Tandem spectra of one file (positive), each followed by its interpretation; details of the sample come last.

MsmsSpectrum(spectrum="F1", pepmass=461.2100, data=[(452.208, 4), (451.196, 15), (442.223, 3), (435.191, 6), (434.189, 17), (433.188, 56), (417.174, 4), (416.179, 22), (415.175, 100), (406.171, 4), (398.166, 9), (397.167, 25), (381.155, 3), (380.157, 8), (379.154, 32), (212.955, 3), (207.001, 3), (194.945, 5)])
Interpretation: Not annotated. RT 336 s.

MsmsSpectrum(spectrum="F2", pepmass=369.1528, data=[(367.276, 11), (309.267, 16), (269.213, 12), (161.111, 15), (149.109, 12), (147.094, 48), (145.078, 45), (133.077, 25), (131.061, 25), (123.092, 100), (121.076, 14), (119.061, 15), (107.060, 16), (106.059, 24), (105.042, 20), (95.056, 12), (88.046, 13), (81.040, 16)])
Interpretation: No annotation. RT 367 s.

MsmsSpectrum(spectrum="F3", pepmass=391.2392, data=[(391.238, 100, "C25H31N2O2+ (precursor)"), (351.195, 1), (350.192, 6), (349.189, 34, "C22H25N2O2+"), (173.112, 1), (169.080, 1), (159.095, 1), (157.080, 1), (145.077, 1), (143.062, 1), (142.054, 1), (133.078, 1), (129.045, 1), (119.060, 1), (105.043, 1)])
Interpretation: Best ion formula, uncertain: C25H31N2O2+. Confidence 0.68. RT 376 s.

MsmsSpectrum(spectrum="F4", pepmass=391.2383, data=[(391.238, 100, "C25H31N2O2+ (precursor)"), (351.195, 1), (350.192, 6), (349.189, 36, "C22H25N2O2+"), (157.080, 1)])
Interpretation: Best ion formula, uncertain: C25H31N2O2+. Confidence 0.68. RT 376 s.

MsmsSpectrum(spectrum="F5", pepmass=391.2383, data=[(391.238, 100, "C25H31N2O2+ (precursor)"), (389.293, 1), (389.258, 1), (351.195, 1), (350.194, 4), (349.189, 24, "C22H25N2O2+"), (317.167, 1), (189.146, 1), (173.109, 1), (157.081, 1), (145.079, 1), (131.061, 1, "C8H7N2+"), (121.077, 1), (119.059, 1), (109.076, 1), (107.060, 1), (105.042, 1), (93.042, 1)])
Interpretation: Best ion formula, uncertain: C25H31N2O2+. Confidence 0.68. RT 380 s.

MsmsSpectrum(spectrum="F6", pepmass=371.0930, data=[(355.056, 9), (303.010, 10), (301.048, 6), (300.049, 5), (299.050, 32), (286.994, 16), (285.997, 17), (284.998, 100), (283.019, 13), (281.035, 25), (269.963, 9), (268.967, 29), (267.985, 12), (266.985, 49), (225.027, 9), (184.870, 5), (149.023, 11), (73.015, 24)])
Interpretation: Probably not a sample metabolite as such: iron adduct ion, FeC14H23N2O6+. This scan alone may not settle the call. Confidence 0.71. RT 430 s.

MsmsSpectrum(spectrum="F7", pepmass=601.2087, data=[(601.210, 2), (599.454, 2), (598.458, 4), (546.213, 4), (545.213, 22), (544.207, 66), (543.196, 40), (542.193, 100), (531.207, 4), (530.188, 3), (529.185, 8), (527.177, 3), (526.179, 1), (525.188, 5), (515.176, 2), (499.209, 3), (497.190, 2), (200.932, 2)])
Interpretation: Candidate ion formulas, none certain: C27H38O13P+, score 0.18. RT 444 s.

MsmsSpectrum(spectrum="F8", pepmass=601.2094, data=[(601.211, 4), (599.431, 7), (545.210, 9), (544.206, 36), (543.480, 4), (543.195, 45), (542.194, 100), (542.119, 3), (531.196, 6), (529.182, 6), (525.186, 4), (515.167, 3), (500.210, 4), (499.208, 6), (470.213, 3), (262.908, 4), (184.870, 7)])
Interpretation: Candidate ion formulas, none certain: C27H38O13P+, score 0.16. RT 451 s.

MsmsSpectrum(spectrum="F9", pepmass=635.2511, data=[(635.250, 100, "C33H40NaO11+ (precursor)"), (633.232, 33), (618.253, 2), (617.244, 4), (607.254, 2, "C32H40NaO10+"), (603.227, 3), (589.240, 2, "C32H38NaO9+"), (576.232, 3), (575.226, 5), (573.213, 2), (534.219, 14), (533.215, 22), (532.208, 3), (531.198, 6), (515.206, 2), (500.214, 2), (499.208, 3), (498.202, 2)])
Interpretation: Best ion formula, uncertain: C33H40NaO11+. This scan alone may not settle the call. Confidence 0.80. RT 460 s.
Chance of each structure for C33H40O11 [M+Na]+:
- COC(=O)CC1C(C)(C)C(OC(C)=O)C2(C(C)=O)C=C3C4CC(=O)OC(c5ccoc5)C4(C)CC(OC(C)=O)C3C1(C)C2=O 0.13
- C=C1C(C2(C)C=CC(=O)C(C)(C)C2C(OC(C)=O)C(=O)OC)C(OC(C)=O)C(OC(C)=O)C2(C)C(c3ccoc3)CC3OC132 0.09
- C=C(O)OC(C(=O)OC)C1C(C)(C)C(=O)C=CC1(C)C1C(=C)C23OC2CC(c2ccoc2)C3(C)C(OC(C)=O)C1OC(C)=O 0.06
- other 0.72

MsmsSpectrum(spectrum="F10", pepmass=667.3146, data=[(667.313, 100, "C38H43N4O7+ (precursor)"), (651.310, 6), (650.306, 31), (649.302, 75, "C38H41N4O6+"), (623.323, 9, "C37H43N4O5+"), (621.307, 8, "C37H41N4O5+"), (608.295, 8), (607.291, 14, "C36H39N4O5+"), (590.286, 9), (589.280, 10, "C36H37N4O4+"), (581.308, 16), (580.304, 43), (565.244, 13, "C33H33N4O5+"), (564.304, 13), (563.299, 32), (521.250, 8), (503.242, 13), (465.225, 7)])
Interpretation: Best ion formula, uncertain: C38H43N4O7+. Confidence 0.55. RT 471 s.

MsmsSpectrum(spectrum="F11", pepmass=667.3141, data=[(667.315, 100, "C38H43N4O7+ (precursor)"), (650.306, 41), (649.305, 77, "C38H41N4O6+"), (623.323, 11, "C37H43N4O5+"), (622.031, 36), (608.292, 16), (607.268, 20), (589.280, 11, "C36H37N4O4+"), (581.308, 24), (580.302, 47), (565.247, 18, "C33H33N4O5+"), (564.308, 14), (563.302, 37), (538.257, 10), (521.258, 10), (504.242, 13, "C36H30N3+"), (503.243, 16), (466.229, 10)])
Interpretation: Best ion formula, uncertain: C38H43N4O7+. Confidence 0.55. RT 474 s.

MsmsSpectrum(spectrum="F12", pepmass=653.2982, data=[(653.297, 95, "C37H41N4O7+ (precursor)"), (622.271, 8), (621.271, 24, "C36H37N4O6+"), (595.287, 11), (594.284, 28), (593.280, 3), (581.264, 8), (580.263, 41), (579.259, 100, "C34H35N4O5+"), (561.247, 4), (536.270, 11), (535.270, 23), (504.247, 6, "C29H34N3O5+"), (503.240, 10), (481.254, 5), (480.250, 14), (466.225, 4), (465.225, 12)])
Interpretation: Ion C37H41N4O7+, likely [M+H]+ of C37H40N4O7; structure open. Confidence 0.78. RT 475 s.
Chance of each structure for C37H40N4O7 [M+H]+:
- C=Cc1c2[nH]c(c1C)C=C1N=C(C(=C(O)C(=O)OC)C3=NC(=CC4=NC(=C2)C(C)=C4CC)C(C)=C3C(=O)OC)C(CCC(=O)OC)C1C 0.13
- other 0.87

MsmsSpectrum(spectrum="F13", pepmass=653.2980, data=[(653.298, 69, "C37H41N4O7+ (precursor)"), (622.268, 10), (621.271, 19, "C36H37N4O6+"), (595.290, 7), (594.284, 23), (593.280, 6), (581.261, 8, "C35H37N2O6+"), (580.263, 34), (579.261, 100, "C34H35N4O5+"), (536.271, 14), (535.268, 22), (504.243, 6, "C36H30N3+"), (503.242, 8), (481.246, 7), (480.249, 15), (479.242, 5), (465.226, 15), (184.871, 8)])
Interpretation: Ion C37H41N4O7+, likely [M+H]+ of C37H40N4O7; structure open. Confidence 0.78. RT 478 s.
Chance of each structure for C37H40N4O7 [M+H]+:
- C=Cc1c2[nH]c(c1C)C=C1N=C(C(=C(O)C(=O)OC)C3=NC(=CC4=NC(=C2)C(C)=C4CC)C(C)=C3C(=O)OC)C(CCC(=O)OC)C1C 0.13
- other 0.87

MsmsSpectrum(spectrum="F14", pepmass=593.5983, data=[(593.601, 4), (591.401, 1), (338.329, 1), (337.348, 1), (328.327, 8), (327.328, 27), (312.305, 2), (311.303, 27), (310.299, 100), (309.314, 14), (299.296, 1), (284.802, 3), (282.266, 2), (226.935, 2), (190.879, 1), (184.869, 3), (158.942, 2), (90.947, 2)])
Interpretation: Candidate ion formulas, none certain: C38H77N2O2+, score 0.23. RT 554 s.

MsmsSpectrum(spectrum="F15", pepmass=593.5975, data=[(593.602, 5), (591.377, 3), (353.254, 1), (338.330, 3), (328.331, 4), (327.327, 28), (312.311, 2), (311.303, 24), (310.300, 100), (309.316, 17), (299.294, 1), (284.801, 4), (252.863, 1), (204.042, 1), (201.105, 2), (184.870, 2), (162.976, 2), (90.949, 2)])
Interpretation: Candidate ion formulas, none certain: C38H77N2O2+, score 0.19. RT 555 s.

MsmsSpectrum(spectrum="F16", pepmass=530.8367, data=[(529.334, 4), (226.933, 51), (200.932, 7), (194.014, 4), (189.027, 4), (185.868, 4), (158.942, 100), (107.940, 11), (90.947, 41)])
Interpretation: Likely inorganic or metal-containing ion. Confidence 0.80. RT 582 s.

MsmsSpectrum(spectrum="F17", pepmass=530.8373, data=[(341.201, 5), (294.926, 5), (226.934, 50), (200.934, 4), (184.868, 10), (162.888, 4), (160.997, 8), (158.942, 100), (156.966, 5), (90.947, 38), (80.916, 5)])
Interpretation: Likely inorganic or metal-containing ion. Confidence 0.80. RT 584 s.

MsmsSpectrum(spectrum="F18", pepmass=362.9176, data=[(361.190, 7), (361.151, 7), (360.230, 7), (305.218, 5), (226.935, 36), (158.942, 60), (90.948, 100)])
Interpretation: Likely inorganic or metal-containing ion. Confidence 0.80. RT 584 s.

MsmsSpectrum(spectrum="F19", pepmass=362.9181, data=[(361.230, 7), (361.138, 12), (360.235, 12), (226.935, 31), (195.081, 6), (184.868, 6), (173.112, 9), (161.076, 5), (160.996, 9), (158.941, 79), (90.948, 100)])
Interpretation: Likely inorganic or metal-containing ion. Confidence 0.80. RT 587 s.

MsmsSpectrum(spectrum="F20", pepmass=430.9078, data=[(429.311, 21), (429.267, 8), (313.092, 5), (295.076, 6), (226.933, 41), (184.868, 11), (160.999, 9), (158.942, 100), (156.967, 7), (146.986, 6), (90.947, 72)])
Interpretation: Likely inorganic or metal-containing ion. Confidence 0.80. RT 588 s.

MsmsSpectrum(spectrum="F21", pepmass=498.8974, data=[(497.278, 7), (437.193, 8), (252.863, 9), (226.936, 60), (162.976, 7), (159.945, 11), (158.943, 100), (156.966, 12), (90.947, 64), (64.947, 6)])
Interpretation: Likely inorganic or metal-containing ion. Confidence 0.80. RT 588 s.

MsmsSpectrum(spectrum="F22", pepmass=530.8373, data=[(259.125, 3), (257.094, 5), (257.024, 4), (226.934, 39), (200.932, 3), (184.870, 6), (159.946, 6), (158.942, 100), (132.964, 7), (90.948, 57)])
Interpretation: Likely inorganic or metal-containing ion. Confidence 0.80. RT 588 s.

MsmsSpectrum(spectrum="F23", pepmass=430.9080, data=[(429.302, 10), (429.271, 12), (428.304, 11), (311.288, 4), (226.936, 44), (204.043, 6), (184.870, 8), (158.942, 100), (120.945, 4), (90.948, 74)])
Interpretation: Likely inorganic or metal-containing ion. Confidence 0.80. RT 589 s.

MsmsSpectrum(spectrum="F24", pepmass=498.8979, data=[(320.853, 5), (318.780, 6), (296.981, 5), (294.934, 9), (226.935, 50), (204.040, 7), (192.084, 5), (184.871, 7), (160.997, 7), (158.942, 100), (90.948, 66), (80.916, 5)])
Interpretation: Likely inorganic or metal-containing ion. Confidence 0.80. RT 590 s.

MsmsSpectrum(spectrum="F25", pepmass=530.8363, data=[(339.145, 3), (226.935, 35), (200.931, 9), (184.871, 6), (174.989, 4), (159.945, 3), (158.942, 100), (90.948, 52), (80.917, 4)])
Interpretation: Likely inorganic or metal-containing ion. Confidence 0.80. RT 590 s.

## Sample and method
Organism listed for the study: Rivulariaceae
MS platform: maXis
Method: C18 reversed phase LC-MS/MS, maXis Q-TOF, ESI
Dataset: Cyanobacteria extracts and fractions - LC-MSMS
